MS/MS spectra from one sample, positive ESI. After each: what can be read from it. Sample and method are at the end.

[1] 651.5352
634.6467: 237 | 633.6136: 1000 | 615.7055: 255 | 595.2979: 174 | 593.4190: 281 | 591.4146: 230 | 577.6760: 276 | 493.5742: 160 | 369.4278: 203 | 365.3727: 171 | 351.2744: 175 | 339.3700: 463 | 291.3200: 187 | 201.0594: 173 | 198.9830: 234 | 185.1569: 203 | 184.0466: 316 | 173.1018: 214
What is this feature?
Best ion formula, uncertain: C43H71O4+. A better scan would help confirm this. Some main peaks are unassigned, so the spectrum may be mixed. Elutes at 2614 s.

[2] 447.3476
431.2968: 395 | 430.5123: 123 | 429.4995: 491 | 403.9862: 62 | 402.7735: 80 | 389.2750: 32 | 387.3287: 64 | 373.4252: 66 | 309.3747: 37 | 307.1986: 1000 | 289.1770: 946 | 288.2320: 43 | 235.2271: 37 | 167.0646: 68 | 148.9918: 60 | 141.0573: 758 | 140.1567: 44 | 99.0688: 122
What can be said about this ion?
Best ion formula, uncertain: C28H47O4+. A better scan would help confirm this. Some main peaks are unassigned, so the spectrum may be mixed. Elutes at 2618 s.

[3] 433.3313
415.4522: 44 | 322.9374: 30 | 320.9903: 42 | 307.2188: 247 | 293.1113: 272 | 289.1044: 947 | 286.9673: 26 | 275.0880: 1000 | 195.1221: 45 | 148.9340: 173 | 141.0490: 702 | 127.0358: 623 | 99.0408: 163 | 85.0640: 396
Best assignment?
Best ion formula, uncertain: C27H45O4+. A better scan would help confirm this. Some main peaks are unassigned, so the spectrum may be mixed. Elutes at 2621 s.

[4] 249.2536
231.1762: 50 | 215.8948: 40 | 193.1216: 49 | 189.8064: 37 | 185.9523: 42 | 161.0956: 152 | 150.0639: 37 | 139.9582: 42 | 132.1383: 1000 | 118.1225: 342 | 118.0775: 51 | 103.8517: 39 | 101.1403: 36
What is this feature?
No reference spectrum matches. No confident formula. Small ions: 132.1383 C7H18NO+, 118.1225 C6H16NO+. Elutes at 2625 s.

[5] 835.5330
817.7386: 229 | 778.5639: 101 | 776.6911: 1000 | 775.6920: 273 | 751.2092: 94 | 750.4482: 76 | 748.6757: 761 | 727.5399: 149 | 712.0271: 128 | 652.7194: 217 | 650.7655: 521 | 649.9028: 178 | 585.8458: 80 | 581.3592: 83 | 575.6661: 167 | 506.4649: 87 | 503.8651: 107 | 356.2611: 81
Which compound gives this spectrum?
Best ion formula, uncertain: C43H80O13P+. This ion alone may not settle the call. Some main peaks are unassigned, so the spectrum may be mixed. Elutes at 2636 s.

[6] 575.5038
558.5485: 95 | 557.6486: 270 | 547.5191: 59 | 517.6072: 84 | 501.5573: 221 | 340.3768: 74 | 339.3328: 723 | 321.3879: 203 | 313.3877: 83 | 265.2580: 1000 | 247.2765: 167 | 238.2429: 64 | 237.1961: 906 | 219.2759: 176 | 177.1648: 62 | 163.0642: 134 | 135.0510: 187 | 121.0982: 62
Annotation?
Best ion formula, uncertain: C37H67O4+. Some main peaks are unassigned, so the spectrum may be mixed. Elutes at 2640 s.

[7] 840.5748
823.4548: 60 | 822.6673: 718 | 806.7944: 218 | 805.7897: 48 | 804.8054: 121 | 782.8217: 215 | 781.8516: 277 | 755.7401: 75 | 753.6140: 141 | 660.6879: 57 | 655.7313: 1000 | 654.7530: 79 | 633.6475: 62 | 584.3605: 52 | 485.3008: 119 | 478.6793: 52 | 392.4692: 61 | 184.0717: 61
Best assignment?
Best ion formula, uncertain: C46H83NO10P+. Some main peaks are unassigned, so the spectrum may be mixed. Elutes at 2645 s.

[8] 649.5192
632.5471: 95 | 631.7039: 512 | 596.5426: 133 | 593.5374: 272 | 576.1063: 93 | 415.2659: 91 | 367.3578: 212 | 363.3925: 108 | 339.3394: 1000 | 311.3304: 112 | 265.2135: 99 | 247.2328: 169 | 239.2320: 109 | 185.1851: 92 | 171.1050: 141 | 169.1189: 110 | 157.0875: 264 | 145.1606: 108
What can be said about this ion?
Best ion formula, uncertain: C43H69O4+. Some main peaks are unassigned, so the spectrum may be mixed. Elutes at 2652 s.

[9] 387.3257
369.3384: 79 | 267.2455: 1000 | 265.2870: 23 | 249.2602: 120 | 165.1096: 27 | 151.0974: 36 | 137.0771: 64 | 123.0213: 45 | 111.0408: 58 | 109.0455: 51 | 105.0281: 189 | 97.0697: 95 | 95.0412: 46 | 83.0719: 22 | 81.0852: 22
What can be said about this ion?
Ion formula C26H43O2+; adduct and structure open. A better scan would help confirm this. Some main peaks are unassigned, so the spectrum may be mixed. Elutes at 2670 s.

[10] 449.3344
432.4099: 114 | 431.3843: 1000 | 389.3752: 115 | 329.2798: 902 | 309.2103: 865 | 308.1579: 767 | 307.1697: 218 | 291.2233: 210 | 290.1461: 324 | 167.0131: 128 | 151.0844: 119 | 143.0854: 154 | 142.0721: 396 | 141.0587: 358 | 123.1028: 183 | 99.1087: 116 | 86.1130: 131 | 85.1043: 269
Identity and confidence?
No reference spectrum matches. No confident formula. Small ions: 143.0854 C11H11+. Elutes at 2685 s.

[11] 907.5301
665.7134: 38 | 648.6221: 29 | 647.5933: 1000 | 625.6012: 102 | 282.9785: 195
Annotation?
Ion formula C47H81NaO13P+; adduct and structure open. A better scan would help confirm this. Elutes at 2687 s.

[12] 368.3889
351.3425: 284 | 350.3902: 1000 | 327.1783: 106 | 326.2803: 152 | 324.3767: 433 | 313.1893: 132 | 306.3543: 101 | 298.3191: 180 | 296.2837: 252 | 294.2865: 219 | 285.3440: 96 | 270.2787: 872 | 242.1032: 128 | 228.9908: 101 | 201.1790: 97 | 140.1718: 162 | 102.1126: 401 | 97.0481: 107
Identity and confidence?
Best ion formula, uncertain: C24H50NO+. Elutes at 2689 s.

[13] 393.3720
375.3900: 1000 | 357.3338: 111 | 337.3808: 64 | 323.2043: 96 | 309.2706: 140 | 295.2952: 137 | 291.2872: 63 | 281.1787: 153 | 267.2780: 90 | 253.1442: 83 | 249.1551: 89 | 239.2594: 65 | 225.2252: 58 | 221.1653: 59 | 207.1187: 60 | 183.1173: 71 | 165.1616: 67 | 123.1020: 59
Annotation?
Best ion formula, uncertain: C26H49O2+. A better scan would help confirm this. Some main peaks are unassigned, so the spectrum may be mixed. Elutes at 2698 s.

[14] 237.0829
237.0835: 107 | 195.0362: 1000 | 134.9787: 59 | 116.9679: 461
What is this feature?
Likely calcium adduct ion: CaC8H21O3S+. (p = 0.93). Elutes at 2698 s.

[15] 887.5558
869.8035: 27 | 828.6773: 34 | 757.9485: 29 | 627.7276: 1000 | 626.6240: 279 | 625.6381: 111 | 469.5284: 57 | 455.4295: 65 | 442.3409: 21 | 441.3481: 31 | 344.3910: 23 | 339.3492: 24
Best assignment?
Best ion formula, uncertain: C47H82O13P+. The selected precursor is its M+2 isotope peak. Elutes at 2723 s.

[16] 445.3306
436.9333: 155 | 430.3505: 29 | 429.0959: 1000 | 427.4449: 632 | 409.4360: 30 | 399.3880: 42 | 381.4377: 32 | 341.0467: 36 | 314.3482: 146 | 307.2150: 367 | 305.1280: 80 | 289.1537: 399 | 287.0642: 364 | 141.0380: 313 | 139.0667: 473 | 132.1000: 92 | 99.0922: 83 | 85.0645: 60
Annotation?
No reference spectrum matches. No confident formula. Small ions: 99.0922 C5H11N2+, 85.0645 C5H9O+. Elutes at 2724 s.

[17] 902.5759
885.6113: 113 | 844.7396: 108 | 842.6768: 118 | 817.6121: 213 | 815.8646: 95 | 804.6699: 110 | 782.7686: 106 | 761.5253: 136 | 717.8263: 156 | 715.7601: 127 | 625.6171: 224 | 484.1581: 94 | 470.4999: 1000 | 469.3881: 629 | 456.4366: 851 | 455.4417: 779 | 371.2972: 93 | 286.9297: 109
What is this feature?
Best ion formula, uncertain: C47H85NO13P+. Elutes at 2727 s.

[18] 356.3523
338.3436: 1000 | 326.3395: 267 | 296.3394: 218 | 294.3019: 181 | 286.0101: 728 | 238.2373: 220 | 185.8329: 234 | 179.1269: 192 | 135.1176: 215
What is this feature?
Best ion formula, uncertain: C22H46NO2+. Elutes at 2727 s.

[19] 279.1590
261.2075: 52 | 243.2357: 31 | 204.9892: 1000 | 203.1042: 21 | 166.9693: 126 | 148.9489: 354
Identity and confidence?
Ion formula C16H23O4+; adduct and structure open. A better scan would help confirm this. Some main peaks are unassigned, so the spectrum may be mixed. Elutes at 2730 s.

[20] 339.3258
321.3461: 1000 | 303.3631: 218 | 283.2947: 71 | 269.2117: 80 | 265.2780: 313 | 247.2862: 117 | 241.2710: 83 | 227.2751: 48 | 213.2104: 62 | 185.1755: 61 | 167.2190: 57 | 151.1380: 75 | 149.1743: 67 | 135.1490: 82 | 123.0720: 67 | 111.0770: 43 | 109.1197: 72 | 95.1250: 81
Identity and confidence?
Best ion formula, uncertain: C22H43O2+. Some main peaks are unassigned, so the spectrum may be mixed. Elutes at 2741 s.

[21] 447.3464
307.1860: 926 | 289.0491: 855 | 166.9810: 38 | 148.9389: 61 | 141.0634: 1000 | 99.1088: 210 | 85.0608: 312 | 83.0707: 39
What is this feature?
Ion C28H47O4+, likely [M+H]+ of C28H46O4; structure open. Some main peaks are unassigned, so the spectrum may be mixed. Elutes at 2742 s.

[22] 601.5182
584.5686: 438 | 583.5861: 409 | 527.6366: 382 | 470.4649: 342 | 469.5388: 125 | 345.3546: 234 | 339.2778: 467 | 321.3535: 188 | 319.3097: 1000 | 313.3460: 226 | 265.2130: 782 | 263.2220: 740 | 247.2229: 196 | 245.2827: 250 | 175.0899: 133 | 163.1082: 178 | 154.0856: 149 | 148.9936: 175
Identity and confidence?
Best ion formula, uncertain: C39H69O4+. A better scan would help confirm this. Some main peaks are unassigned, so the spectrum may be mixed. Elutes at 2744 s.

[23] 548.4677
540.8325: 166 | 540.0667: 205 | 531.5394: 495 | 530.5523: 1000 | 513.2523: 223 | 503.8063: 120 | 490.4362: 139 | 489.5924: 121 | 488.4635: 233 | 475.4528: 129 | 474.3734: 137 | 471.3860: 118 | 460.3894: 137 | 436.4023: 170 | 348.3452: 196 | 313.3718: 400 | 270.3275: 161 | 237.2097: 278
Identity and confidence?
Best ion formula, uncertain: C34H62NO4+. A better scan would help confirm this. Elutes at 2746 s.

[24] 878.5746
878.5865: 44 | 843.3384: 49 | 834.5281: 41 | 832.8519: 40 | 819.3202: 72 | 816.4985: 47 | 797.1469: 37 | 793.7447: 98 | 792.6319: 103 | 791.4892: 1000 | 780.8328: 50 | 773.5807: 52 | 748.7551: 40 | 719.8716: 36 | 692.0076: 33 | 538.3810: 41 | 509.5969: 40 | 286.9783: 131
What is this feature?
Best ion formula, uncertain: C45H85NO13P+. This ion alone may not settle the call. Elutes at 2748 s.

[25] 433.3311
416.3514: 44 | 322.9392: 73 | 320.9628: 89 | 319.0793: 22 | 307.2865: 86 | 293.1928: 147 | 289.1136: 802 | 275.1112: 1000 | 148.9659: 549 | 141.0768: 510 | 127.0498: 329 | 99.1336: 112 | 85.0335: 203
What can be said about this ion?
Ion formula C27H45O4+; adduct and structure open. A better scan would help confirm this. Some main peaks are unassigned, so the spectrum may be mixed. Elutes at 2754 s.

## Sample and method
Organism or sample type: Homo sapiens
Mass spectrometer: LTQ Orbitrap Velos
Preparation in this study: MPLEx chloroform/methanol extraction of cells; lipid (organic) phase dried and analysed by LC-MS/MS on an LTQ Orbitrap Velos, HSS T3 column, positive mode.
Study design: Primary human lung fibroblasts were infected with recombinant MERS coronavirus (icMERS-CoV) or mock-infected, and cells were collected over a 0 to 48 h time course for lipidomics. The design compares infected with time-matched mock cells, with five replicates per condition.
Material: primary lung fibroblasts
Method: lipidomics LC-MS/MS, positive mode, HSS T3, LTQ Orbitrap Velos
Treatment: icMERS-CoV infection
Time: 12 h
Title: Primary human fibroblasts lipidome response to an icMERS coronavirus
